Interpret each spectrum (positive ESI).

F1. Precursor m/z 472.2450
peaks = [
    (83.088,0.078),
    (180.104,0.140,"C10H14NO2+"),
    (269.131,0.124,"C16H17N2O2+"),
    (287.139,0.835,"C16H19N2O3+"),
    (288.143,0.127),
    (302.141,0.162,"C17H20NO4+"),
    (329.149,0.162),
    (330.138,0.119),
    (345.146,0.207,"C18H21N2O5+"),
    (346.148,0.085),
    (347.162,0.780,"C18H23N2O5+"),
    (348.166,0.166),
    (412.223,0.258,"C23H30N3O4+ loss of C2H4O2"),
    (413.228,0.096),
    (454.239,0.068,"C25H32N3O5+ loss of H2O"),
    (469.243,1.000),
    (470.245,0.539),
    (472.246,0.756,"C25H34N3O6+ precursor")
]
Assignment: Ion C25H34N3O6+, likely [M+H]+ of C25H33N3O6; structure open. A better scan would help confirm this. Estimated probability 0.86. Observed at 4.4 min.

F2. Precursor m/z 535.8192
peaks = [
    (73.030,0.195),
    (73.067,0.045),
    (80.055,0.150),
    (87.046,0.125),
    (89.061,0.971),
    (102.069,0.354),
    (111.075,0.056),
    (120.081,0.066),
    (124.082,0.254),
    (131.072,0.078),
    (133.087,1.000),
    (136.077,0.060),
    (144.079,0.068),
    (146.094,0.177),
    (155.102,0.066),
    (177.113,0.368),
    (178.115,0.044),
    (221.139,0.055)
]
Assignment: Fragments with one fitting formula: 131.072 C6H11O3+, 120.081 C8H10N+, 89.061 C4H9O2+, 87.046 C4H7O2+. Possible markers: 89.061 (polyethylene glycol unit). Formula: undetermined. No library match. Observed at 4.1 min.

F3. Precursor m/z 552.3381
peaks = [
    (89.061,0.188,"C4H9O2+"),
    (91.056,0.038),
    (93.072,0.039),
    (121.066,1.000,"C8H9O+"),
    (122.070,0.076),
    (129.103,0.047),
    (133.087,0.285,"C6H13O3+"),
    (147.082,0.149,"C10H11O+"),
    (165.092,0.439,"C10H13O2+"),
    (166.098,0.034),
    (177.114,0.157,"C8H17O4+"),
    (209.119,0.081,"C12H17O3+"),
    (535.309,0.036)
]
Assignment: Likely OCCOCCOCCOCCOCCOCCOCCOCCOCCOCCOc1ccccc1 (C26H46O11, [M+NH4]+). Class: Phenol ethers. Estimated probability 0.73. Observed at 4.5 min.
Chance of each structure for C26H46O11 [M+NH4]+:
  OCCOCCOCCOCCOCCOCCOCCOCCOCCOCCOc1ccccc1 0.73
  none of these 0.27

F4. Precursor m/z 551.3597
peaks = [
    (300.185,0.043),
    (301.192,0.658,"C18H25N2O2+"),
    (302.196,0.128),
    (426.276,1.000,"C25H36N3O3+"),
    (427.279,0.296),
    (428.282,0.047),
    (551.359,0.534,"C32H47N4O4+ precursor")
]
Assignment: Tentative composition C32H47N4O4+. Estimated probability 0.50. Observed at 4.7 min.

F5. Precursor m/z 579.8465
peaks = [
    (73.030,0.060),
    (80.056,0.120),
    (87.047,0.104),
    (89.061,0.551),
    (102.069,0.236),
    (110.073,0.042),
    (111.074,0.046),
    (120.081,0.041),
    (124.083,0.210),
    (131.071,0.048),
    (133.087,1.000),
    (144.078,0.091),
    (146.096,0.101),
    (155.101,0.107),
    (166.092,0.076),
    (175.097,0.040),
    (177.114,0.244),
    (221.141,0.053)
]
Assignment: Fragments with one fitting formula: 133.087 C6H13O3+, 89.061 C4H9O2+. Possible markers: 133.087 (polyethylene glycol unit), 89.061 (polyethylene glycol unit). Formula: undetermined. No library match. Observed at 4.1 min.

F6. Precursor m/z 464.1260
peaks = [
    (109.103,0.036),
    (143.008,0.057),
    (202.052,0.064),
    (342.033,0.122),
    (360.045,1.000,"C18H12ClFNO4+"),
    (361.046,0.208),
    (362.044,0.314,"C17H13ClNO6+"),
    (363.045,0.088),
    (378.054,0.677,"C18H14ClFNO5+ loss of C5H10O"),
    (379.060,0.104),
    (380.053,0.204,"C21H12ClFNO3+ loss of C2H12O3"),
    (381.052,0.030),
    (397.315,0.035),
    (446.117,0.512,"C23H22ClFNO5+ loss of H2O"),
    (447.119,0.176),
    (448.118,0.148),
    (464.127,0.603,"C23H24ClFNO6+ precursor")
]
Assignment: Tentatively COc1cc2c(cc1C(O)c1cccc(Cl)c1F)c(=O)c(C(=O)O)cn2C(CO)C(C)C or a related isomer (C23H23ClFNO6, [M+H]+). Class: Quinolines and derivatives. Estimated probability 0.50. Observed at 5.3 min.
Chance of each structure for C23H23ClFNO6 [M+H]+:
  COc1cc2c(cc1C(O)c1cccc(Cl)c1F)c(=O)c(C(=O)O)cn2C(CO)C(C)C 0.30
  COc1cc2c(cc1Cc1ccc(O)c(Cl)c1F)c(=O)c(C(=O)O)cn2C(CO)C(C)C 0.22
  COc1cc2c(cc1Cc1cccc(Cl)c1F)c(O)c(C(=O)O)c(=O)n2C(CO)C(C)C 0.04
  none of these 0.44

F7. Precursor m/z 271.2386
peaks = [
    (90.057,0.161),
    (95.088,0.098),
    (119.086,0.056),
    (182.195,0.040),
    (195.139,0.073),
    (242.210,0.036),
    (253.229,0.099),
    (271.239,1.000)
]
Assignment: Tentative composition C15H31N2O2+. A better scan would help confirm this. Observed at 5.0 min.

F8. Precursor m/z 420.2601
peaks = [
    (77.040,0.046,"C6H5+ phenyl"),
    (89.061,0.125,"C4H9O2+"),
    (91.055,0.054,"C7H7+"),
    (93.072,0.084,"C7H9+"),
    (103.057,0.063),
    (121.066,1.000,"C8H9O+"),
    (122.069,0.105),
    (133.086,0.169,"C6H13O3+"),
    (147.081,0.096,"C10H11O+"),
    (165.092,0.461,"C10H13O2+"),
    (209.118,0.065,"C12H17O3+")
]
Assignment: Likely OCCOCCOCCOCCOCCOCCOCCOc1ccccc1 (C20H34O8, [M+NH4]+). Estimated probability 0.77. Observed at 4.3 min.
Chance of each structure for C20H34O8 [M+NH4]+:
  OCCOCCOCCOCCOCCOCCOCCOc1ccccc1 0.77
  none of these 0.23

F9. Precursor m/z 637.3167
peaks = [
    (98.007,0.368,"C4H4NS+"),
    (100.077,0.122,"C5H10NO+"),
    (214.119,0.113,"C9H16N3O3+"),
    (228.135,0.187,"C10H18N3O3+"),
    (349.172,0.167),
    (448.258,0.178),
    (463.268,0.135),
    (491.267,0.167),
    (493.230,0.190),
    (519.203,0.120),
    (545.259,0.208),
    (546.262,0.136),
    (550.249,0.276,"C29H36N5O4S+ loss of C4H9NO"),
    (562.284,0.146,"C31H40N5O3S+ loss of C2H5NO2"),
    (580.294,0.185),
    (606.273,1.000),
    (607.276,0.388),
    (637.315,0.580,"C33H45N6O5S+ precursor")
]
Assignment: Composition C33H45N6O5S+; not identified further. Class: Carboxylic acids and derivatives. Estimated probability 0.97. Observed at 4.4 min.

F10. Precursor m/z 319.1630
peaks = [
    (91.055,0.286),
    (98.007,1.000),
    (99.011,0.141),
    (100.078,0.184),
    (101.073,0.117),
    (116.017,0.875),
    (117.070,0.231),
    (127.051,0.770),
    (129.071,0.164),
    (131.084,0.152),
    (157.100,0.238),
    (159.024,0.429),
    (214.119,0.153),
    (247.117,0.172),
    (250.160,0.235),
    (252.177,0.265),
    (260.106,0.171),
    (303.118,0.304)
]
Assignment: Fragments with one fitting formula: 127.051 C5H7N2O2+, 117.070 C9H9+, 91.055 C7H7+. Possible markers: 91.055 (benzyl or tropylium). Formula: undetermined. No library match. Observed at 4.4 min.

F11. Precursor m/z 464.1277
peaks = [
    (202.051,0.047),
    (214.052,0.058),
    (360.045,1.000,"C18H12ClFNO4+"),
    (361.047,0.206),
    (362.042,0.305),
    (363.047,0.050),
    (378.055,0.582,"C18H14ClFNO5+ loss of C5H10O"),
    (379.060,0.141),
    (380.052,0.183,"C21H12ClFNO3+ loss of C2H12O3"),
    (446.117,0.621,"C23H22ClFNO5+ loss of H2O"),
    (447.120,0.189),
    (448.115,0.227),
    (464.127,0.574,"C23H24ClFNO6+ precursor")
]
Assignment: Tentatively COc1cc2c(cc1C(O)c1cccc(Cl)c1F)c(=O)c(C(=O)O)cn2C(CO)C(C)C or a related isomer (C23H23ClFNO6, [M+H]+). Estimated probability 0.50. Observed at 5.4 min.
Chance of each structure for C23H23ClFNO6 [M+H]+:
  COc1cc2c(cc1C(O)c1cccc(Cl)c1F)c(=O)c(C(=O)O)cn2C(CO)C(C)C 0.30
  COc1cc2c(cc1Cc1ccc(O)c(Cl)c1F)c(=O)c(C(=O)O)cn2C(CO)C(C)C 0.22
  COc1cc2c(cc1Cc1cccc(Cl)c1F)c(O)c(C(=O)O)c(=O)n2C(CO)C(C)C 0.04
  none of these 0.44

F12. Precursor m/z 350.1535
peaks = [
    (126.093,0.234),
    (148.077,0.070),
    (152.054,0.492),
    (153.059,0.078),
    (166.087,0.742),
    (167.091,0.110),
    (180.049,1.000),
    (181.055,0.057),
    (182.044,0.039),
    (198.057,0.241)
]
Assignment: Candidate ion formulas, none certain: C17H24N3O3S+ 0.53. If right, neutral C17H23N3O3S, [M+H]+. If C17H24N3O3S+: fragment formulas: 198.057 C12H8NO2+, 180.049 C9H10NOS+, 166.087 C9H12NO2+, 152.054 C8H10NS+, 148.077 C9H10NO+, 126.093 C7H12NO+. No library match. Observed at 4.4 min.

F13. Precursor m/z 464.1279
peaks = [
    (202.051,0.030),
    (214.051,0.046),
    (360.044,1.000,"C18H12ClFNO4+"),
    (361.047,0.242),
    (362.041,0.306,"C21H10ClFNO2+"),
    (363.044,0.051),
    (378.055,0.659,"C18H14ClFNO5+ loss of C5H10O"),
    (379.059,0.138),
    (380.052,0.203,"C21H12ClFNO3+ loss of C2H12O3"),
    (446.117,0.821,"C23H22ClFNO5+ loss of H2O"),
    (447.121,0.200),
    (448.115,0.268),
    (449.119,0.030),
    (464.127,0.734,"C23H24ClFNO6+ precursor")
]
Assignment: Composition C23H24ClFNO6+; not identified further. Class: Quinolines and derivatives. Estimated probability 0.96. Observed at 5.4 min.

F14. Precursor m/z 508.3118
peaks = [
    (89.061,0.093,"C4H9O2+"),
    (91.056,0.076,"C7H7+"),
    (93.070,0.100,"C7H9+"),
    (103.056,0.040),
    (119.051,0.033),
    (121.066,1.000,"C8H9O+"),
    (122.068,0.077),
    (133.087,0.249,"C6H13O3+"),
    (147.081,0.139,"C10H11O+"),
    (149.096,0.036),
    (165.091,0.467,"C10H13O2+"),
    (166.095,0.073),
    (177.112,0.131,"C8H17O4+"),
    (191.108,0.038),
    (209.117,0.118),
    (491.280,0.044)
]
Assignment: Likely OCCOCCOCCOCCOCCOCCOCCOCCOCCOc1ccccc1 (C24H42O10, [M+NH4]+). Class: Phenol ethers. Estimated probability 0.75. Observed at 4.5 min.
Chance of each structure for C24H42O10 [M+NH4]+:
  OCCOCCOCCOCCOCCOCCOCCOCCOCCOc1ccccc1 0.75
  none of these 0.25

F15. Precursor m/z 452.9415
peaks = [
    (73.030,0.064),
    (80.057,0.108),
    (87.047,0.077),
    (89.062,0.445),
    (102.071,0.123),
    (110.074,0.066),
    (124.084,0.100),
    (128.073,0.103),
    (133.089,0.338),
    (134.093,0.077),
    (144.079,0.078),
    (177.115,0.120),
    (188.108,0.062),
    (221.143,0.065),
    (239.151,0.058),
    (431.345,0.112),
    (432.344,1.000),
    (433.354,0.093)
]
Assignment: Fragments with one fitting formula: 128.073 C6H10NO2+, 73.030 C3H5O2+. Formula: undetermined. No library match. Observed at 4.3 min.

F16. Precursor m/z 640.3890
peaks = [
    (89.061,0.245,"C4H9O2+"),
    (93.072,0.076),
    (119.051,0.066,"C8H7O+"),
    (121.067,1.000,"C8H9O+"),
    (122.070,0.079),
    (129.102,0.103),
    (133.087,0.537,"C6H13O3+"),
    (147.082,0.132,"C10H11O+"),
    (165.093,0.504,"C10H13O2+"),
    (166.094,0.094),
    (167.107,0.062,"C10H15O2+"),
    (177.114,0.215,"C8H17O4+"),
    (209.118,0.133,"C12H17O3+"),
    (230.112,0.065),
    (252.117,0.065),
    (291.173,0.103),
    (564.260,0.070),
    (623.354,0.098)
]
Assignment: Likely OCCOCCOCCOCCOCCOCCOCCOCCOCCOCCOCCOCCOc1ccccc1 (C30H54O13, [M+NH4]+). Estimated probability 0.73. Observed at 4.6 min.
Chance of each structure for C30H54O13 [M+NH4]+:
  OCCOCCOCCOCCOCCOCCOCCOCCOCCOCCOCCOCCOc1ccccc1 0.73
  none of these 0.27

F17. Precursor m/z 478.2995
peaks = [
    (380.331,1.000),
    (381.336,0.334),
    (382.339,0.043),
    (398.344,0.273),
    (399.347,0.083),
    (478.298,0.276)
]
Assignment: Tentative composition C27H44NO4S+. Observed at 4.5 min.

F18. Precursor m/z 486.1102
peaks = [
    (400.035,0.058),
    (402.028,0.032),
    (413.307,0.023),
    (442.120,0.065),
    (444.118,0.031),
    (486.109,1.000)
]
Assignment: Composition C23H23ClFNNaO6+; not identified further. Another ion of the same compound would help confirm this. Observed at 5.4 min.

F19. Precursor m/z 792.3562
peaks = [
    (98.007,0.079,"C4H4NS+"),
    (214.123,0.036),
    (446.250,0.049),
    (448.259,0.087),
    (463.271,0.037),
    (491.266,0.072),
    (507.268,0.030),
    (545.257,0.106),
    (546.268,0.043),
    (562.288,0.122),
    (563.287,0.055),
    (606.275,1.000),
    (607.277,0.422),
    (608.277,0.120),
    (792.356,0.127,"C40H54N7O6S2+ precursor")
]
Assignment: [M+H]+ of C40H53N7O6S2; best candidate, uncertain: CN(Cc1csc(C(C)(C)O)n1)C(=O)NC(CCN1CCOCC1)C(=O)NC(CCC(Cc1ccccc1)NC(=O)OCc1cncs1)Cc1ccccc1. Estimated probability 0.60. Observed at 4.8 min.
Chance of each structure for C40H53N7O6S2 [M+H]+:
  CN(Cc1csc(C(C)(C)O)n1)C(=O)NC(CCN1CCOCC1)C(=O)NC(CCC(Cc1ccccc1)NC(=O)OCc1cncs1)Cc1ccccc1 0.60
  CC(CO)c1nc(CN(C)C(=O)NC(CCN2CCOCC2)C(=O)NC(CCC(Cc2ccccc2)NC(=O)OCc2cncs2)Cc2ccccc2)cs1 (in silico) 0.04
  none of these 0.36

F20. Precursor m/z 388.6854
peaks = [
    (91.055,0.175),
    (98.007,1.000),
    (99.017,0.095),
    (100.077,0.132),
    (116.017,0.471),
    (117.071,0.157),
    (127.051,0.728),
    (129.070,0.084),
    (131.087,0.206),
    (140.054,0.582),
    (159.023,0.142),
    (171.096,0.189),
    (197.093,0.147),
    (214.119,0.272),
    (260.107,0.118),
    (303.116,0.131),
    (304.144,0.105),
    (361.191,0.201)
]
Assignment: Fragments with one fitting formula: 131.087 C10H11+, 129.070 C10H9+, 117.071 C9H9+, 100.077 C5H10NO+, 91.055 C7H7+. Possible markers: 91.055 (benzyl or tropylium). Formula: undetermined. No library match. Observed at 5.3 min.

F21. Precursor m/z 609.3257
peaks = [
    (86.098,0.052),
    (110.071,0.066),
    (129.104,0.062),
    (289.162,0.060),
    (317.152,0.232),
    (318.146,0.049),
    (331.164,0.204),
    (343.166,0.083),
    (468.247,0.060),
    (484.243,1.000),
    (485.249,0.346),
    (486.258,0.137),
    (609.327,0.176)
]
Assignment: Fragments with one fitting formula: 129.104 C6H13N2O+, 86.098 C5H12N+. Formula: undetermined. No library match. Observed at 5.0 min.

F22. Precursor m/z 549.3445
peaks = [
    (299.177,0.466,"C18H23N2O2+"),
    (300.184,1.000,"C18H24N2O2+•"),
    (301.187,0.213),
    (424.260,0.095,"C25H34N3O3+"),
    (425.267,0.175,"C25H35N3O3+•"),
    (426.273,0.053),
    (549.344,0.248,"C32H45N4O4+ precursor")
]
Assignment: Ion C32H45N4O4+, likely [M+H]+ of C32H44N4O4; structure open. Class: Tetrapyrroles and derivatives. A better scan would help confirm this. Estimated probability 0.89. Observed at 4.6 min.

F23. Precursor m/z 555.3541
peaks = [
    (73.030,0.037),
    (87.046,0.047),
    (89.061,0.702),
    (102.069,0.092),
    (111.074,0.044),
    (124.082,0.108),
    (131.074,0.052),
    (133.087,1.000),
    (134.091,0.043),
    (144.078,0.284,"C5H10N3O2+"),
    (155.100,0.063),
    (166.091,0.119),
    (175.096,0.033),
    (177.113,0.577),
    (188.103,0.092,"C7H14N3O3+"),
    (221.139,0.164),
    (265.164,0.064,"C8H21N6O4+"),
    (331.176,0.037)
]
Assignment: Tentative composition C26H47N6O7+. The call may need more than this one scan. Estimated probability 0.53. Observed at 4.1 min.

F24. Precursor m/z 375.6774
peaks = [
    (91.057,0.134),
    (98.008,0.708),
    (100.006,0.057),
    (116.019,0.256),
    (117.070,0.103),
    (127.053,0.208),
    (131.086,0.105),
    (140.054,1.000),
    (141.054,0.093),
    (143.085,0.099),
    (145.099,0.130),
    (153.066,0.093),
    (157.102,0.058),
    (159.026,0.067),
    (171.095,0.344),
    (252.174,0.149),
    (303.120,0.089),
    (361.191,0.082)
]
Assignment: Fragments with one fitting formula: 157.102 C12H13+, 131.086 C10H11+, 117.070 C9H9+. Formula: undetermined. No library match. Observed at 5.2 min.

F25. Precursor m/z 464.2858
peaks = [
    (89.061,0.096,"C4H9O2+"),
    (91.056,0.035),
    (93.071,0.093,"C7H9+"),
    (103.057,0.056),
    (121.066,1.000,"C8H9O+"),
    (122.069,0.107),
    (133.088,0.218,"C6H13O3+"),
    (147.080,0.083,"C10H11O+"),
    (165.092,0.367,"C10H13O2+"),
    (177.114,0.048,"C8H17O4+"),
    (209.118,0.067,"C12H17O3+"),
    (447.252,0.035)
]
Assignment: [M+NH4]+ of C22H38O9; best candidate, uncertain: OCCOCCOCCOCCOCCOCCOCCOCCOc1ccccc1. Class: Phenol ethers. Estimated probability 0.65. Observed at 4.4 min.
Chance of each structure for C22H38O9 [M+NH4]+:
  OCCOCCOCCOCCOCCOCCOCCOCCOc1ccccc1 0.65
  none of these 0.35

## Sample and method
Sample origin: Homo sapiens
MS platform: maXis
Preparation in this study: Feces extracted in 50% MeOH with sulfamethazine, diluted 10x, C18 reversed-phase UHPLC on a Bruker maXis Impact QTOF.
Extract: 50% methanol
Method: C18 RP-UHPLC, Bruker maXis Impact
Treatment: with buffer
Material: feces
Clinical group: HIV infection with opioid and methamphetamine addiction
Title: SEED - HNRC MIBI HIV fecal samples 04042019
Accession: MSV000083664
